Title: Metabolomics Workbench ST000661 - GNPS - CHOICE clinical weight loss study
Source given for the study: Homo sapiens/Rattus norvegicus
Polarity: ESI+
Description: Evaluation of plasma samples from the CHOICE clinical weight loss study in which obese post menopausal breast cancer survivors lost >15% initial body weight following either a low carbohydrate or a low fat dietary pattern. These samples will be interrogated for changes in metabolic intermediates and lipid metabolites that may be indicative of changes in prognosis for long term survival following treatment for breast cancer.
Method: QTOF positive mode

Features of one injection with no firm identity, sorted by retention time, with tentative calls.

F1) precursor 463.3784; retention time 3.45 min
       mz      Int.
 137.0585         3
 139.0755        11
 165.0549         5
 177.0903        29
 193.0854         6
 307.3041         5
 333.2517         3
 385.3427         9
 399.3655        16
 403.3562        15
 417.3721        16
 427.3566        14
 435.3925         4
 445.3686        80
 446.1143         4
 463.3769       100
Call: C29H51O4+; most likely C29H50O4 as [M+H]+. No structure assigned. Estimated probability 0.85.
Ranked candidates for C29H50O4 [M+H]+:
CC1=C(C)C(=O)C2(CCC(C)(O)CCCC(C)CCCC(C)CCCC(C)C)OC2(C)C1=O (12%)
Alpha-Tocospiro A, CC(=O)C1(O)C(C)=C(C)C(=O)C12CCC(C)(CCCC(C)CCCC(C)CCCC(C)C)O2 (11%)
CC1=C(CCC(C)(O)CCCC(C)CCCC(C)CCCC(C)C)C(=O)C2(C)OC2(C)C1=O (11%)
CC(=O)C12OC(C)(CCCC(C)CCCC(C)CCCC(C)C)CCC1(O)C(=O)C(C)=C2C (5%)
CC1=C2CCC(C)(CCCC(C)CCCC(C)CCCC(C)C)OC23OC3(C)C(C)(O)C1=O (3%)
none of these (58%)
Annotated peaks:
139.0755 = C8H11O2+
165.0549 = C9H9O3+
177.0903 = C11H13O2+
193.0854 = C11H13O3+
403.3562 = C27H47O2+ (C2H4O2 lost)
417.3721 = C28H49O2+ (CH2O2 lost)
427.3566 = C29H47O2+ (2 H2O lost)
445.3686 = C29H49O3+ (H2O lost)
463.3769 = C29H51O4+ precursor

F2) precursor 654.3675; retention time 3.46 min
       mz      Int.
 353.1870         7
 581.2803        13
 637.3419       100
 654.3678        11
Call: Ranked ion formulas (unconfirmed): C28H57NNaO14+, score 0.30; C43H48N3O3+, score 0.16. Losses from the precursor: NH3 to 637.3419.

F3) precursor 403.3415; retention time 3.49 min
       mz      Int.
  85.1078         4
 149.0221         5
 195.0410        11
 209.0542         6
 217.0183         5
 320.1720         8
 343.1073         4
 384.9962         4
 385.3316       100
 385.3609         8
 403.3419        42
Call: Ranked ion formulas (unconfirmed): C23H47O5+, score 0.57; C24H43N4O+, score 0.09. If right, neutral C23H46O5, [M+H]+. Losses from the precursor: H2O to 385.3316.

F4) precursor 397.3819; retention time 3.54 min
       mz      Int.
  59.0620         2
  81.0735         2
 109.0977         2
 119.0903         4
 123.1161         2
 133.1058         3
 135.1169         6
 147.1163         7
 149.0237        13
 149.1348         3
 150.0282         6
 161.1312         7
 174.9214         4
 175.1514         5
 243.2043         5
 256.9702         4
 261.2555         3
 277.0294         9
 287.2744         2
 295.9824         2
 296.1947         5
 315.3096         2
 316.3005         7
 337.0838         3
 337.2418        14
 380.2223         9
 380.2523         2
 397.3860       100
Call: Small ions: 147.1163 C11H15+, 135.1169 C10H15+.

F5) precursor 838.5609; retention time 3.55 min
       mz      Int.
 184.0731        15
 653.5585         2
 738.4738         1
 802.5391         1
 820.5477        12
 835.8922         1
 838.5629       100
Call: C46H81NO10P+; most likely C46H80NO10P as [M+H]+. No structure assigned. Likely class: Glycerophospholipids. Estimated probability 0.77.
Annotated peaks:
184.0731 = C5H15NO4P+
738.4738 = C40H69NO9P+ (C6H12O lost)
802.5391 = C46H77NO8P+ (2 H2O lost)
820.5477 = C46H79NO9P+ (H2O lost)
838.5629 = C46H81NO10P+ precursor

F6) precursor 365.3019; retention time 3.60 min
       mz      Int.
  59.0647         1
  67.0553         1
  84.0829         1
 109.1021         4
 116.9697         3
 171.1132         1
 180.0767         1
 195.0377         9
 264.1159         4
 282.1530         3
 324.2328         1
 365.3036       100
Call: Best ion formula, uncertain: C21H42NaO3+. Another ion of the same compound would help confirm this.

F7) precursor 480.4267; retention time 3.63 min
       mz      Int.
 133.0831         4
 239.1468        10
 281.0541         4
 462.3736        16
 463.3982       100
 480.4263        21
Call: C26H58NO6+; most likely C26H54O6 as [M+NH4]+. No structure assigned. Estimated probability 0.70.
Ranked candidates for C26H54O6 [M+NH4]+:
2-[2-[2-[2-(2-hexadecoxyethoxy)ethoxy]ethoxy]ethoxy]ethanol, CCCCCCCCCCCCCCCCOCCOCCOCCOCCOCCO (45%)
none of these (55%)
Annotated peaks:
463.3982 = C26H55O6+ (NH3 lost)
480.4263 = C26H58NO6+ precursor

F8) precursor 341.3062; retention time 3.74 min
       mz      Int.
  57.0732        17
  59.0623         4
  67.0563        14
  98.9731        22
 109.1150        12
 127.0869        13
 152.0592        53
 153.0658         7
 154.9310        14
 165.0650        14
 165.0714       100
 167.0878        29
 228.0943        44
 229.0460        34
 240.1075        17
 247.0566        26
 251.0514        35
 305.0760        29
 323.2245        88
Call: Best ion formula, uncertain: C21H41O3+. This scan alone may not settle the call.

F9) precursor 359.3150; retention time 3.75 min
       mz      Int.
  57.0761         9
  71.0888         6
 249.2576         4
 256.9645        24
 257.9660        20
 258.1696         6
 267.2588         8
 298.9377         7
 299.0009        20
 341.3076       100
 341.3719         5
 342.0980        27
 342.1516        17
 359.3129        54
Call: Ranked ion formulas (unconfirmed): C21H43O4+, score 0.65. If right, neutral C21H42O4, [M+H]+. If C21H43O4+: fragments: 341.3076 C21H41O3+, 249.2576 C18H33+.

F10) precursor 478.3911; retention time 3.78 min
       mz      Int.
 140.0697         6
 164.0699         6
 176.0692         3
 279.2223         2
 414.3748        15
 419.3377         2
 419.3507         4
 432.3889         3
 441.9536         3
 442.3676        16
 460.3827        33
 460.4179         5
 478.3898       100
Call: Best ion formula, uncertain: C29H52NO4+. This scan alone may not settle the call.

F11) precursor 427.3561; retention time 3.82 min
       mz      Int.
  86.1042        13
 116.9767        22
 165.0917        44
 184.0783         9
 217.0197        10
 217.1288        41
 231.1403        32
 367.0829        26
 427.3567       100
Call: Best ion formula, uncertain: C29H47O2+.

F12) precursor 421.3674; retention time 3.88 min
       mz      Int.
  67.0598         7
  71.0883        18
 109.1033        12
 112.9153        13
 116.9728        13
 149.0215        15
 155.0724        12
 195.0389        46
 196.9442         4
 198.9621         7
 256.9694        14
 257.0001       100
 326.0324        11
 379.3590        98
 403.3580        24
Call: Best ion formula, uncertain: C27H49O3+.

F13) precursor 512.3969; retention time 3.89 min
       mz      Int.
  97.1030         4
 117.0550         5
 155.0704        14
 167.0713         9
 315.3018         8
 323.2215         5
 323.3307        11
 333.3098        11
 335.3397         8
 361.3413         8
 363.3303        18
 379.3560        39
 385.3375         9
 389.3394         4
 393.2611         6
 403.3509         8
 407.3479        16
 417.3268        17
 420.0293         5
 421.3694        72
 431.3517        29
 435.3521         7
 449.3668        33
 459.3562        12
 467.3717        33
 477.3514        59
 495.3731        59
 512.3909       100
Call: Losses from the precursor: NH3 to 495.3731. Small ions: 117.0550 C5H9O3+.

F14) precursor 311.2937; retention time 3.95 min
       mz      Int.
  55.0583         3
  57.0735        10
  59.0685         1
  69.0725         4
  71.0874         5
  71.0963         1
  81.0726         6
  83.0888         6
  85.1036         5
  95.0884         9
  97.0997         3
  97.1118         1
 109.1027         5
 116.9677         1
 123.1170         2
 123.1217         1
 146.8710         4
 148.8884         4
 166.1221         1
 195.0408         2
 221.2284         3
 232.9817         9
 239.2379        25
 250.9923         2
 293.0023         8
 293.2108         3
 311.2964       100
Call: Best ion formula, uncertain: C20H39O2+. This scan alone may not settle the call.

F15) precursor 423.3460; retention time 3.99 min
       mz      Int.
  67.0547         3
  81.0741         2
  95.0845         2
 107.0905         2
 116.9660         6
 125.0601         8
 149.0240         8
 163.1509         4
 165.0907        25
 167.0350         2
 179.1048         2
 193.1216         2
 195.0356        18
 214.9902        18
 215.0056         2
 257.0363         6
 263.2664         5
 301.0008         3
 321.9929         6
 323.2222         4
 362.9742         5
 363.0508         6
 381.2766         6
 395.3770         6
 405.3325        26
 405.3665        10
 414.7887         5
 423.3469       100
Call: Best ion formula, uncertain: C26H47O4+. This scan alone may not settle the call.

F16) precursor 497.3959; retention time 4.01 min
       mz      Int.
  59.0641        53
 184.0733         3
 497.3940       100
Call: Ion formula C28H53N2O5+; adduct and structure open. Another ion of the same compound would help confirm this.

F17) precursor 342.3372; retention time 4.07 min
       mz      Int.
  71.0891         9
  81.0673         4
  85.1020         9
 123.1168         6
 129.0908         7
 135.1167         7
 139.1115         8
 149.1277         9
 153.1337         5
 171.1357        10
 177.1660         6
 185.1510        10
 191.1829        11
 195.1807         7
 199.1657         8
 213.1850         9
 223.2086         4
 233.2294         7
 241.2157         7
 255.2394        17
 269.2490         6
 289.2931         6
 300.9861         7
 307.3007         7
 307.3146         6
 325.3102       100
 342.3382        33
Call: Best ion formula, uncertain: C21H44NO2+. Estimated probability 0.90.
Annotated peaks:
85.1020 = C6H13+
123.1168 = C9H15+
129.0908 = C7H13O2+
135.1167 = C10H15+
139.1115 = C9H15O+
213.1850 = C13H25O2+ (C8H19N lost)
241.2157 = C15H29O2+ (C6H15N lost)
269.2490 = C17H33O2+ (C4H11N lost)
307.3007 = C21H39O+ (H2O + NH3 lost)
325.3102 = C21H41O2+ (NH3 lost)
342.3382 = C21H44NO2+ precursor

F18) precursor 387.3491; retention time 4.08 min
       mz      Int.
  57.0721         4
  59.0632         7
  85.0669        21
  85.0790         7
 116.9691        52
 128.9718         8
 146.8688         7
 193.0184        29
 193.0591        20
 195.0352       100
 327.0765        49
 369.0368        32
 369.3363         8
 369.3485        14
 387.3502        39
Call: C23H47O4+; most likely C23H46O4 as [M+H]+. No structure assigned. Some main peaks are unassigned, so the spectrum may be mixed.

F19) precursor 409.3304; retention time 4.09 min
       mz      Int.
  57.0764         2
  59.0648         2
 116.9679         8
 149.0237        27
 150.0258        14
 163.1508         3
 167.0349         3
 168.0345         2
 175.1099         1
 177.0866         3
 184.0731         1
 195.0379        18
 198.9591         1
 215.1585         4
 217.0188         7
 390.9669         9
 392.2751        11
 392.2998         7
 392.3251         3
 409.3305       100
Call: Best ion formula, uncertain: C23H46NaO4+. Another ion of the same compound would help confirm this.
